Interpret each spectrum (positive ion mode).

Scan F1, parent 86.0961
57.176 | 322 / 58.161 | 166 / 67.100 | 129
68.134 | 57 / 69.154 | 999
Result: Tentative composition C5H12N+. This scan alone may not settle the call. Much of the strong signal is not assigned to this ion. Retention 5.2 min.

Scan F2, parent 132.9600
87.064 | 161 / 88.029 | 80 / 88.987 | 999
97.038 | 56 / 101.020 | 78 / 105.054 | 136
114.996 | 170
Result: Reads as inorganic or metal-containing ion. This scan alone may not settle the call. Retention 6.9 min.

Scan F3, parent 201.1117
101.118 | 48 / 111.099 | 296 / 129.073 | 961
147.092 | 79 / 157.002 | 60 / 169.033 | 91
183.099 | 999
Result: Tentative composition C10H17O4+. This scan alone may not settle the call. Much of the strong signal is not assigned to this ion. Retention 6.8 min.

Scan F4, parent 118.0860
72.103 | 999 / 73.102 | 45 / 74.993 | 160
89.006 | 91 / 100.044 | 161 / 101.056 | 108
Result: Ion formula C5H12NO2+; adduct and structure open. Much of the strong signal is not assigned to this ion. Retention 6.1 min.

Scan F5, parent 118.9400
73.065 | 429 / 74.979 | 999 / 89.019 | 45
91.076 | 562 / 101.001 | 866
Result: Reads as inorganic or metal-containing ion. This scan alone may not settle the call. Retention 5.7 min.

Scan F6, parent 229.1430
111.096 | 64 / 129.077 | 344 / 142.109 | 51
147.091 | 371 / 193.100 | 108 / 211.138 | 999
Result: Tentative composition C12H21O4+. This scan alone may not settle the call. Much of the strong signal is not assigned to this ion. Retention 5.3 min.

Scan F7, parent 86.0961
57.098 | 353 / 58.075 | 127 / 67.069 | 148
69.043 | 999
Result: Ion formula C5H12N+; adduct and structure open. This scan alone may not settle the call. Much of the strong signal is not assigned to this ion. Retention 5.1 min.

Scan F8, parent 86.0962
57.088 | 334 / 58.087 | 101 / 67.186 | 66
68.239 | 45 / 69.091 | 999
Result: Tentative composition C5H12N+. This scan alone may not settle the call. Much of the strong signal is not assigned to this ion. Retention 5.2 min.

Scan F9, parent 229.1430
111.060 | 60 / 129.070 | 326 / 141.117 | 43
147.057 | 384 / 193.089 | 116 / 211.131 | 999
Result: Tentative composition C12H21O4+. This scan alone may not settle the call. Retention 7.0 min.

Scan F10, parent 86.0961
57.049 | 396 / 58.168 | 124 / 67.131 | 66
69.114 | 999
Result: Ion formula C5H12N+; adduct and structure open. This scan alone may not settle the call. Much of the strong signal is not assigned to this ion. Retention 5.2 min.

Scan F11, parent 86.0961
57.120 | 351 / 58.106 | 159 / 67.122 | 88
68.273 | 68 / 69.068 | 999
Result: Tentative composition C5H12N+. This scan alone may not settle the call. Retention 5.3 min.

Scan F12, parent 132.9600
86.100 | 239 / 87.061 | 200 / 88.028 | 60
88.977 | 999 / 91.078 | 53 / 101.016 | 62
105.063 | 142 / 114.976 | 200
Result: Reads as inorganic or metal-containing ion. This scan alone may not settle the call. Retention 6.4 min.

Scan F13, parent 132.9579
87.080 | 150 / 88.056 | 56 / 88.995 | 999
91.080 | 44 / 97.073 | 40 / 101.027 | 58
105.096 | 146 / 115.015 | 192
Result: Reads as inorganic or metal-containing ion. This scan alone may not settle the call. Retention 7.0 min.

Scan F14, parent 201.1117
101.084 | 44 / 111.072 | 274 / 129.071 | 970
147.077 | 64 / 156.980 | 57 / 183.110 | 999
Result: Tentative composition C10H17O4+. This scan alone may not settle the call. Much of the strong signal is not assigned to this ion. Retention 5.3 min.

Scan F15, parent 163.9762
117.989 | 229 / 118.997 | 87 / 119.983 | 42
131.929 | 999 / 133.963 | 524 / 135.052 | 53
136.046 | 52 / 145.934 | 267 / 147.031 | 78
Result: Reads as inorganic or metal-containing ion. This scan alone may not settle the call. Retention 7.0 min.

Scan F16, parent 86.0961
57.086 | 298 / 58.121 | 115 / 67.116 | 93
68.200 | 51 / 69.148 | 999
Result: Ion formula C5H12N+; adduct and structure open. This scan alone may not settle the call. Much of the strong signal is not assigned to this ion. Retention 5.1 min.

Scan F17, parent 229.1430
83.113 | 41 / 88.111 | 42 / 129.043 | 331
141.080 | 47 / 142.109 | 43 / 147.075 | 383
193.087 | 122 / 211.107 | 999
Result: Tentative composition C12H21O4+. This scan alone may not settle the call. Much of the strong signal is not assigned to this ion. Retention 5.7 min.

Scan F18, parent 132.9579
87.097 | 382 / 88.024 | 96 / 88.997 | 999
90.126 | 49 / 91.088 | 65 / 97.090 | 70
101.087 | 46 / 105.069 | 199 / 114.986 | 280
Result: Reads as inorganic or metal-containing ion. This scan alone may not settle the call. Retention 5.9 min.

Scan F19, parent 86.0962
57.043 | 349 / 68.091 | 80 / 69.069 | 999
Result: Tentative composition C5H12N+. This scan alone may not settle the call. Retention 5.2 min.
Fragment ions: 69.069 C5H9+ loss of NH3

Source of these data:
Species: Homo sapiens
Acquired on: LTQ Orbitrap Velos (Thermo Scientific)
Sample metadata: material: maternal plasma
Data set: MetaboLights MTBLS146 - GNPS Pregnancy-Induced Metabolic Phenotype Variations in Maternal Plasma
